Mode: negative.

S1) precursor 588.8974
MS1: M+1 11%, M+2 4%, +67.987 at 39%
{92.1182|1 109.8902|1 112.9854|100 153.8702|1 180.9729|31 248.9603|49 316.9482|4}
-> Likely inorganic or metal-containing ion. RT 507 s. Collision energy 30.

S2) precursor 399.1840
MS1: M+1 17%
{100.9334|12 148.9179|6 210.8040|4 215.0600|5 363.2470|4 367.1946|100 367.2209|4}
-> Tentative formulas, best first: C23H28ClN2O2- (score 0.09, explains 50%). RT 513 s. Collision energy 30.

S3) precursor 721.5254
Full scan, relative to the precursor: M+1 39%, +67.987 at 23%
{103.0554|6[C8H7-] 145.1793|6 224.0785|7 279.2329|12[C18H31O2-] 291.8884|7 297.2431|16[C18H33O3-] 409.0117|8 441.2852|100[C24H41O7-] 459.2968|78[C24H43O8-] 562.6048|7 627.7334|7 637.1564|7 646.2338|7 721.5259|8[C42H73O9- precursor]}
-> Tentative composition C42H73O9-. RT 511 s. Collision energy 30.

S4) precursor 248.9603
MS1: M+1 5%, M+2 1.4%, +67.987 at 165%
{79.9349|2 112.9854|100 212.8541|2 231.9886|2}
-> Likely inorganic or metal-containing ion. RT 514 s. Collision energy 30.

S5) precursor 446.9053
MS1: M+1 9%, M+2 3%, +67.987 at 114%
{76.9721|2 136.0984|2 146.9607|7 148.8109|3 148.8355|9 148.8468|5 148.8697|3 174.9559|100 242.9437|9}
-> Likely inorganic or metal-containing ion. RT 512 s. Collision energy 30.

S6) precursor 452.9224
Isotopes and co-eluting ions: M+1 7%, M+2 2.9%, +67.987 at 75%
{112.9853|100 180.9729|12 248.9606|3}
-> Likely salt cluster ion: C7H7O14Na6-. RT 509 s. Collision energy 30.

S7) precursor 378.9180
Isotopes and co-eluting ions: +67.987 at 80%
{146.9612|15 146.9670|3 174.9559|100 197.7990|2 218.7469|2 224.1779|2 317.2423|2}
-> Likely inorganic or metal-containing ion. A better scan would help confirm this. RT 514 s. Collision energy 30.

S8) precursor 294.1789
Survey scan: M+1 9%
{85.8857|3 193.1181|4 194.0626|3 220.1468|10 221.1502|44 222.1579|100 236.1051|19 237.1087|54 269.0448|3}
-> Composition C17H25O4-; not identified further. What was isolated is the M+1 isotope of that ion. RT 510 s. Collision energy 30.

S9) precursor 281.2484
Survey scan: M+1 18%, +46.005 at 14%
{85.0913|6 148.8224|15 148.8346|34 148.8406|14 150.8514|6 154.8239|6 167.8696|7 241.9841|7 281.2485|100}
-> Composition C18H33O2-; not identified further. Possibly formed in the source. RT 515 s. Collision energy 30.

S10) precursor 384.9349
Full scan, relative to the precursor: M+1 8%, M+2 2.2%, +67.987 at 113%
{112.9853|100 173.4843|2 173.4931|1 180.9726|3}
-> Likely salt cluster ion: C6O6F9Na2-. RT 509 s. Collision energy 30.

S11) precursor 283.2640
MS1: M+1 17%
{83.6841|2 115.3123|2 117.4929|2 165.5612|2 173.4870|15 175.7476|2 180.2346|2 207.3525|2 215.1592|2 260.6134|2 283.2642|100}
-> Tentative composition C18H35O2-. A better scan would help confirm this. RT 510 s. Collision energy 30.

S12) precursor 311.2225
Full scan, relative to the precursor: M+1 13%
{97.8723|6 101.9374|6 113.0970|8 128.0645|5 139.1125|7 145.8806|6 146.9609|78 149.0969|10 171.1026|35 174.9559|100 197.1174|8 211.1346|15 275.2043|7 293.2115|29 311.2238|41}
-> Tentative composition C18H31O4-. Much of the strong signal is not assigned to this ion. RT 511 s. Collision energy 30.

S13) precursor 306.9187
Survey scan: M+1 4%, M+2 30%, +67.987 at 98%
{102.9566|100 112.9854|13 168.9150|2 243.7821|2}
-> Likely inorganic or metal-containing ion. RT 511 s. Collision energy 30.

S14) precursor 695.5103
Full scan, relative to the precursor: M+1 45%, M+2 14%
{102.8854|9 186.1010|12 279.2327|100[C18H31O2-] 295.2283|24[C18H31O3-] 304.2984|9 313.2384|32[C18H33O4-] 348.2578|11 378.4110|12 381.7314|11 396.9922|12 413.2553|20[C22H37O7-] 431.2646|13[C22H39O8-] 432.4445|11 439.2701|58[C24H39O7-] 457.2803|44[C24H41O8-] 561.3650|10 630.9896|11}
-> Tentative composition C40H71O9-. This ion alone may not settle the call. RT 511 s. Collision energy 30.

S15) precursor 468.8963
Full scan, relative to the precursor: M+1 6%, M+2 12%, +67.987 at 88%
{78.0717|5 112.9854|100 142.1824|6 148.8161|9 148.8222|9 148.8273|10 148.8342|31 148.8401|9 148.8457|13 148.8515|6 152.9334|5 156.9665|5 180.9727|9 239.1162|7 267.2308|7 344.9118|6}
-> Likely inorganic or metal-containing ion. RT 508 s. Collision energy 30.

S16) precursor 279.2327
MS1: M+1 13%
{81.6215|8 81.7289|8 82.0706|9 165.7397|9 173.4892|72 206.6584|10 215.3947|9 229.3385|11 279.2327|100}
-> Tentative composition C18H31O2-. A better scan would help confirm this. RT 506 s. Collision energy 30.

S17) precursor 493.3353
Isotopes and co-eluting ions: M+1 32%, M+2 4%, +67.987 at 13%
{96.9599|12[HO4S-] 173.4893|1 493.3355|100[C29H49O4S- precursor]}
-> Ion C29H49O4S-, likely [M-H]- of C29H50O4S; structure open. A better scan would help confirm this. RT 508 s. Collision energy 30.
Possible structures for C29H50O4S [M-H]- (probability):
CCC(CCC(C)C1CCC2C3=CCC4CC(OS(=O)(=O)O)CCC4(C)C3CCC21C)C(C)C: 0.17
CC(C)CCCC(C)C1CCC2(C)C3CC=C4CC(OS(=O)(=O)O)CCC4(C)C3(C)CCC12C: 0.03
other: 0.80

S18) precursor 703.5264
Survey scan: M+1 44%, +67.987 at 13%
{87.9646|3 109.0401|3[C5H5N2O-] 120.8488|3 127.0511|37[C5H7N2O2-] 145.0615|33[C5H9N2O3-] 174.1625|3 222.0641|3 250.8592|4 279.2328|6[C18H31O2-] 281.2487|37[C18H33O2-] 311.2222|4[C18H31O4-] 317.0972|3 334.1402|3 339.7678|3 379.9684|3 403.2571|4 421.2706|22[C23H37N2O5-] 423.2857|7[C23H39N2O5-] 439.2833|3 439.6824|3 528.7042|3 571.5153|4 599.5488|3 685.5181|5[C41H69N2O6-] 703.5259|100[C41H71N2O7- precursor]}
-> Tentative composition C41H71N2O7-. RT 507 s. Collision energy 30.

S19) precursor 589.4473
{96.9699|2 112.0504|2 112.9854|100[C2H2NaO4-] 171.1025|5[C9H15O3-] 180.9729|33 195.1388|5[C12H19O2-] 195.8070|2 209.1176|3 248.9606|37 266.8473|3 277.2170|11[C18H29O2-] 279.2326|18[C18H31O2-] 281.2492|3 288.0326|3 289.1800|4[C18H25O3-] 291.1963|7[C18H27O3-] 293.2124|36[C18H29O3-] 295.2270|19[C18H31O3-] 307.1909|4 309.2072|12[C18H29O4-] 325.3537|3 333.1911|3 343.3156|3 506.8500|3}
-> Ion C34H62NaO6-, likely [M+Na-2H]- of C34H64O6; structure open. This ion alone may not settle the call. The spectrum may be mixed. RT 513 s. Collision energy 30.

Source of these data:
Sample origin: Helicoverpa armigera
Mass spectrometer: Thermo Fusion Tribrid Orbitrap
Medium: artificial diet
Material: whole larvae
Method: negative mode
Treatment: artificial diet (control)
Time: early response (0.5-6 h)
Sample: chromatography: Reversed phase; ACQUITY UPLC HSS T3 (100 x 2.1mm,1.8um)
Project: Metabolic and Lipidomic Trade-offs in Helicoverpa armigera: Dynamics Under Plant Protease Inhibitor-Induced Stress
